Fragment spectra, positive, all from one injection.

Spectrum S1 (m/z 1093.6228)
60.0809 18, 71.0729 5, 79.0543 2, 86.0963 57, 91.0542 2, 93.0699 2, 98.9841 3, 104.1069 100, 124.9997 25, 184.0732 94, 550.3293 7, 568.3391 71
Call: Low-mass fragments fit 104.1069 C5H14NO+, 86.0963 C5H12N+, 60.0809 C3H10N+. Eluted at 7.3 min.

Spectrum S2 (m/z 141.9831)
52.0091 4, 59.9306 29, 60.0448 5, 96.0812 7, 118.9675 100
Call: Reads as inorganic or metal-containing ion. Eluted at 7.3 min.

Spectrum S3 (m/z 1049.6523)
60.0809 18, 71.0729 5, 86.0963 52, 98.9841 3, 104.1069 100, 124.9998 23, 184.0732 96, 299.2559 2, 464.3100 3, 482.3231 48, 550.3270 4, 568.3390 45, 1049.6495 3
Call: Low-mass fragments fit 104.1069 C5H14NO+, 86.0963 C5H12N+, 60.0809 C3H10N+. Eluted at 7.3 min.

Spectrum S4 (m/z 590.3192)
60.0809 4 = C3H10N+, 67.0544 2, 71.0729 6, 79.0540 4 = C6H7+, 86.0963 21 = C5H12N+, 91.0543 4, 93.0700 3, 104.1069 100 = C5H14NO+, 105.0697 2, 146.9817 9 = C2H5NaO4P+, 531.1686 3, 531.2474 41 = C27H41NaO7P+, 590.3199 15 = C30H50NNaO7P+ (precursor)
Call: Tentatively the lipid LPC 22:6 (C30H50NO7P, [M+Na]+). Eluted at 7.3 min.

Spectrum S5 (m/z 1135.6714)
60.0809 18 = C3H10N+, 67.0543 2, 71.0729 8, 86.0963 59 = C5H12N+, 91.0541 2, 98.9839 3, 104.1069 100 = C5H14NO+, 124.9998 29 = C2H6O4P+, 184.0732 84 = C5H15NO4P+, 550.3301 6, 568.3390 75
Call: Best ion formula, uncertain: C60H101N2O14P2+. Likely class: Glycerophospholipids. Eluted at 7.3 min.

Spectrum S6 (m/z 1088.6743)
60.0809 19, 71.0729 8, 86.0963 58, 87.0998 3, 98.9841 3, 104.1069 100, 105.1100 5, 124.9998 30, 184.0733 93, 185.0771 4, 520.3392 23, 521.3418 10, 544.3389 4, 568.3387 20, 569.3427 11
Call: Best ion formula, uncertain: C56H101N2O14P2+. What was isolated is the M+1 isotope of that ion. Eluted at 7.3 min.

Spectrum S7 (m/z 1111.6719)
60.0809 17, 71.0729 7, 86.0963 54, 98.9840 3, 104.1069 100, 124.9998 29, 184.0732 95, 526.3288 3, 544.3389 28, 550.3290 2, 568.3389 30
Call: Low-mass fragments fit 104.1069 C5H14NO+, 86.0963 C5H12N+, 60.0809 C3H10N+. Eluted at 7.3 min.

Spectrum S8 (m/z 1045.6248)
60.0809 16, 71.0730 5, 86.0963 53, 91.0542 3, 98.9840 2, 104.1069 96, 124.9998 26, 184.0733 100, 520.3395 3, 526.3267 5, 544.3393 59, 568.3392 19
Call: Low-mass fragments fit 104.1069 C5H14NO+, 86.0963 C5H12N+, 60.0809 C3H10N+. Eluted at 7.3 min.

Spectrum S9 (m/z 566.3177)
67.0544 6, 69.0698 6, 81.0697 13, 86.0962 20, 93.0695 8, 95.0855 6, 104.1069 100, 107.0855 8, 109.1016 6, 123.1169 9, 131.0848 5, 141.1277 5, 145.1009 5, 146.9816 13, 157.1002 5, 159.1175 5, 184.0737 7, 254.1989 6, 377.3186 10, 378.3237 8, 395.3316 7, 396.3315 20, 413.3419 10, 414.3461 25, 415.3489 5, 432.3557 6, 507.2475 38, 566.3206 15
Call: Low-mass fragments fit 145.1009 C11H13+, 131.0848 C10H11+, 123.1169 C9H15+, 109.1016 C8H13+, 107.0855 C8H11+, 104.1069 C5H14NO+, 95.0855 C7H11+, 93.0695 C7H9+, 86.0962 C5H12N+, 81.0697 C6H9+, 69.0698 C5H9+, 67.0544 C5H7+. Eluted at 7.3 min.

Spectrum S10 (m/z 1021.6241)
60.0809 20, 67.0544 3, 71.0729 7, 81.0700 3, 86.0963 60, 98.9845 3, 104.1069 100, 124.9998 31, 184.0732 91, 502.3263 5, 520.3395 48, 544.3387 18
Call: Low-mass fragments fit 104.1069 C5H14NO+, 86.0963 C5H12N+, 60.0809 C3H10N+. Eluted at 7.3 min.

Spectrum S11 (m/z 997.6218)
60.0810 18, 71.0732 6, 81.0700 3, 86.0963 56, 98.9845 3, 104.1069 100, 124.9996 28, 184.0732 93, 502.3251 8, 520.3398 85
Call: Low-mass fragments fit 104.1069 C5H14NO+, 86.0963 C5H12N+, 60.0810 C3H10N+. Eluted at 7.3 min.

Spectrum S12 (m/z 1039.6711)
60.0809 17 = C3H10N+, 67.0544 3, 71.0729 7, 81.0698 3, 86.0963 55 = C5H12N+, 98.9840 3, 104.1069 100 = C5H14NO+, 124.9998 29 = C2H6O4P+, 184.0732 84 = C5H15NO4P+, 502.3279 7 = C26H49NO6P+, 520.3392 85, 1039.6792 3 = C52H101N2O14P2+ (precursor)
Call: Best ion formula, uncertain: C52H101N2O14P2+. Likely class: Glycerophospholipids. Eluted at 7.3 min.

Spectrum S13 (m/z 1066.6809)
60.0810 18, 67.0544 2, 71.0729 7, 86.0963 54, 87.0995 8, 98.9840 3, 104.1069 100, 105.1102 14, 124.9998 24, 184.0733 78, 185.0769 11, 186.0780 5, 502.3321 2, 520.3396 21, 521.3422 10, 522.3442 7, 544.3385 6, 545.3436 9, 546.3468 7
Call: Low-mass fragments fit 104.1069 C5H14NO+, 86.0963 C5H12N+, 60.0810 C3H10N+. Eluted at 7.3 min.

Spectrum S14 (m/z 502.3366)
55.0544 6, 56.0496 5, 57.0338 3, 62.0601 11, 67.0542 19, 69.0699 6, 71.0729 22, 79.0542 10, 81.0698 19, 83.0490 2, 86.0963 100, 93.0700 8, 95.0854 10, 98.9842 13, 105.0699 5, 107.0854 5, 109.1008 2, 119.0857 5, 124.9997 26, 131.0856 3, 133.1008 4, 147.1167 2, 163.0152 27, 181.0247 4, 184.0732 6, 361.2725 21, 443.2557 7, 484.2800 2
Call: Low-mass fragments fit 95.0854 C7H11+, 93.0700 C7H9+, 86.0963 C5H12N+, 81.0698 C6H9+, 79.0542 C6H7+, 69.0699 C5H9+, 67.0542 C5H7+, 62.0601 C2H8NO+, 56.0496 C3H6N+, 55.0544 C4H7+. Eluted at 7.3 min.

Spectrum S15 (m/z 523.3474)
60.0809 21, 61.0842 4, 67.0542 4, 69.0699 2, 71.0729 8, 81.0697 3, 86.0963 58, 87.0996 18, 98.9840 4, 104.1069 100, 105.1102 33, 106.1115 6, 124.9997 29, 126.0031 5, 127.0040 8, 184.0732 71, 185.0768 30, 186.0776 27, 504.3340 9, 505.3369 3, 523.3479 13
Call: Low-mass fragments fit 104.1069 C5H14NO+, 86.0963 C5H12N+, 60.0809 C3H10N+. Eluted at 7.4 min.

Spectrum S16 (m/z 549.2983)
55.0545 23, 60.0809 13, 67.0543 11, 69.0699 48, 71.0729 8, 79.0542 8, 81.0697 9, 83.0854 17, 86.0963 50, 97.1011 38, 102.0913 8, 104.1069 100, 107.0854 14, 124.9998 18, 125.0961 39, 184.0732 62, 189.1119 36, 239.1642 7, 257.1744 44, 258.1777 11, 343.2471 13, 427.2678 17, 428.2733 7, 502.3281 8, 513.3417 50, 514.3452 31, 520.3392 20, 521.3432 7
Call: Ranked ion formulas (unconfirmed): C29H45N2O6S+ (77% of fragment height). Low-mass fragments fit 125.0961 C8H13O+, 107.0854 C8H11+, 104.1069 C5H14NO+, 102.0913 C5H12NO+, 97.1011 C7H13+, 86.0963 C5H12N+, 83.0854 C6H11+, 81.0697 C6H9+, 79.0542 C6H7+, 69.0699 C5H9+, 67.0543 C5H7+, 60.0809 C3H10N+, 55.0545 C4H7+. Eluted at 7.4 min.

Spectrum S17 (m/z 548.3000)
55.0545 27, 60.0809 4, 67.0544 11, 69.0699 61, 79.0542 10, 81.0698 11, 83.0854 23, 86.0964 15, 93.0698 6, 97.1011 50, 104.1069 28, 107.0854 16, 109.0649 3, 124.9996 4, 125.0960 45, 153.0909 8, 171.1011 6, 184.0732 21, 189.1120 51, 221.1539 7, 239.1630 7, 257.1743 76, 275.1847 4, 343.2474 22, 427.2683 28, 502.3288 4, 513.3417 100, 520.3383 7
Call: Low-mass fragments fit 125.0960 C8H13O+, 107.0854 C8H11+, 104.1069 C5H14NO+, 97.1011 C7H13+, 93.0698 C7H9+, 86.0964 C5H12N+, 83.0854 C6H11+, 81.0698 C6H9+, 79.0542 C6H7+, 69.0699 C5H9+, 67.0544 C5H7+, 55.0545 C4H7+. Eluted at 7.4 min.

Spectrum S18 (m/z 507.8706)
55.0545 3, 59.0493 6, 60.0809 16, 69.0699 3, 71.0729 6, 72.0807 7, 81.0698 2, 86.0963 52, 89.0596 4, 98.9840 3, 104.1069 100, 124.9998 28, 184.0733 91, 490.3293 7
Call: Low-mass fragments fit 104.1069 C5H14NO+, 86.0963 C5H12N+, 72.0807 C4H10N+, 60.0809 C3H10N+, 59.0493 C3H7O+. Eluted at 7.4 min.

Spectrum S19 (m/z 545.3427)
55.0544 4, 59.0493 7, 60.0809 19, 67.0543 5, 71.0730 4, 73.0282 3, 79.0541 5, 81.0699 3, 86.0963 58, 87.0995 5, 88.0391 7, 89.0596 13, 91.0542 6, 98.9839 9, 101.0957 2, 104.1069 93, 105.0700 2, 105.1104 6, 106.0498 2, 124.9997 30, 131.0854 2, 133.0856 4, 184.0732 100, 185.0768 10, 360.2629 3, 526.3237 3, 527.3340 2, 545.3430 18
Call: Best ion formula, uncertain: C26H52NNaO7P+. What was isolated is the M+1 isotope of that ion. Eluted at 7.5 min.

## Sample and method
Organism: Mus musculus
Acquired on: Q Exactive
Extract: 70% methanol
Material: blood serum
Dataset: BAAT knockout mouse metabolome
